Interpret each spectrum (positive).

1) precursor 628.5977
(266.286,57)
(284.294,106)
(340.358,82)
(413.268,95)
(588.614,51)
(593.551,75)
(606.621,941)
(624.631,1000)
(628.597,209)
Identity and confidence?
Likely inorganic or metal-containing ion. Estimated probability 0.80. It comes off at 8.6 min.

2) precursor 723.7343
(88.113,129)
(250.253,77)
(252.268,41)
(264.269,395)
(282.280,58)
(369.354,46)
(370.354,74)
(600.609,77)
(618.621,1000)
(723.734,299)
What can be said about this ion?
Tentative formulas, best first: C46H95N2O3+ (53% of fragment height). Small ions: 88.113 C5H14N+. It comes off at 8.6 min.

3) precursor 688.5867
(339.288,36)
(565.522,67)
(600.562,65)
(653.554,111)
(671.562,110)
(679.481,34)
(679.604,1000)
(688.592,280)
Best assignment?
Ion formula probably C43H78NO5+. Some main peaks are unassigned, so the spectrum may be mixed. It comes off at 8.1 min.

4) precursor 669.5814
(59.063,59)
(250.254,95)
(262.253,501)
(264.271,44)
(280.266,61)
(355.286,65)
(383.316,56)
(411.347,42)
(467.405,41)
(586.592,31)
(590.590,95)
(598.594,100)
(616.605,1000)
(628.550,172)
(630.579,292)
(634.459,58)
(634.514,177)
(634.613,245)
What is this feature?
Ion formula probably C39H77N2O6+. This ion alone may not settle the call. Some main peaks are unassigned, so the spectrum may be mixed. It comes off at 8.3 min.

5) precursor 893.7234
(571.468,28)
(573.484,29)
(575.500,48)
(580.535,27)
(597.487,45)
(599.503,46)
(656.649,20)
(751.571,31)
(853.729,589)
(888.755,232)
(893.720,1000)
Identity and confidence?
Ion formula probably C55H98NaO7+. It comes off at 8.9 min.

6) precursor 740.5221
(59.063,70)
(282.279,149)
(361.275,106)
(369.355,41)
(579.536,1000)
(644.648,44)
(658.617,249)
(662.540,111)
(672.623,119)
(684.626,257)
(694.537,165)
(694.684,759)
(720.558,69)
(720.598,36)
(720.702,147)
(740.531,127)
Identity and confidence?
Ion formula probably C41H75NO8P+. It comes off at 8.6 min.

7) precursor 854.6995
(184.074,145) = C5H15NO4P+
(616.603,38) = C41H78NO2+
(630.582,11) = C41H76NO3+
(634.513,7) = C35H73NO6P+
(634.618,8)
(669.548,27)
(761.592,119)
(795.633,8)
(854.701,1000) = C50H97NO7P+ precursor
Annotation?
Tentatively the lipid PC O-42:3 (C50H96NO7P, [M+H]+). Estimated probability 0.55. It comes off at 8.3 min.

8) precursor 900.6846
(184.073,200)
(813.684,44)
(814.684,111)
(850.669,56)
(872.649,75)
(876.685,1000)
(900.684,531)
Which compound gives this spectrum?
Ion formula probably C54H95NO7P+. It comes off at 7.7 min.

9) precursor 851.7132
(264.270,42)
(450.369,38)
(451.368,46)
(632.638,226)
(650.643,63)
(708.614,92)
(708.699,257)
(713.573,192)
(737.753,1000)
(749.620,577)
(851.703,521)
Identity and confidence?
Ion formula probably C55H95O6+. It comes off at 8.9 min.

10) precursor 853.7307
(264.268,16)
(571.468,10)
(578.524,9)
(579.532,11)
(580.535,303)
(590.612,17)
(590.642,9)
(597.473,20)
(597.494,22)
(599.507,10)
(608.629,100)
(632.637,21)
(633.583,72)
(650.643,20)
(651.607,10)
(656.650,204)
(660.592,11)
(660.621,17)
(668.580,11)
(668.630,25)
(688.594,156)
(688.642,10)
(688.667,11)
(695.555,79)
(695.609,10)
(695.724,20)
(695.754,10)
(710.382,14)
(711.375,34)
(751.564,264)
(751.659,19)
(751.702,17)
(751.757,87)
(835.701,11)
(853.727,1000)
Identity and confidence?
Ion formula probably C55H97O6+. It comes off at 8.9 min.

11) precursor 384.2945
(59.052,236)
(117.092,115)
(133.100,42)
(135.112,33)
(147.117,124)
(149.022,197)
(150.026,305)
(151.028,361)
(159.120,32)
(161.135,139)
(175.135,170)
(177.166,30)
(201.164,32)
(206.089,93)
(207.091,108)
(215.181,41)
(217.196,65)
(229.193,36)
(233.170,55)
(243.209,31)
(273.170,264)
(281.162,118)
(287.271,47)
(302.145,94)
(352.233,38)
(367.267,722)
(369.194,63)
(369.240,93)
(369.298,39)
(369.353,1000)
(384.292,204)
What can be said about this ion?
Losses from the precursor: NH3 to 367.267. Small ions: 147.117 C11H15+, 117.092 C6H13O2+. It comes off at 8.8 min.

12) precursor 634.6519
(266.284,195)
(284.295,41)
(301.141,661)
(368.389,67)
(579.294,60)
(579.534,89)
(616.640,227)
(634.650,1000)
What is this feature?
Ion formula probably C42H84NO2+. It comes off at 9.0 min.

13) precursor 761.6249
(184.073,236) = C9H12O4+•
(185.076,33)
(250.252,32)
(262.252,264) = C18H32N+
(280.265,39)
(355.286,35)
(411.353,30)
(590.583,57) = C39H76NO2+
(598.588,73)
(608.609,32)
(616.598,1000) = C41H78NO2+
(628.556,160) = C40H72N2O3+•
(630.577,281)
(634.512,155)
(634.620,230)
(669.547,788)
(669.647,30)
What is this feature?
Tentatively the lipid HexCer 36:1;O3 (C42H81NO9, [M+NH4]+). Estimated probability 0.58. It comes off at 8.3 min.

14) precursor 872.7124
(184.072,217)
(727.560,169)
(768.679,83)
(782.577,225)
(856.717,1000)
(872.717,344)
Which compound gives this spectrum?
Ion formula probably C50H99NO8P+. It comes off at 8.7 min.

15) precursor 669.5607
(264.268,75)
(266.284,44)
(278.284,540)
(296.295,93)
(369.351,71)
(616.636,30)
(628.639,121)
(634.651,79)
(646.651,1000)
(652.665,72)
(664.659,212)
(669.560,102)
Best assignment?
Ion formula probably C45H74NaO2+. This ion alone may not settle the call. Some main peaks are unassigned, so the spectrum may be mixed. It comes off at 9.0 min.

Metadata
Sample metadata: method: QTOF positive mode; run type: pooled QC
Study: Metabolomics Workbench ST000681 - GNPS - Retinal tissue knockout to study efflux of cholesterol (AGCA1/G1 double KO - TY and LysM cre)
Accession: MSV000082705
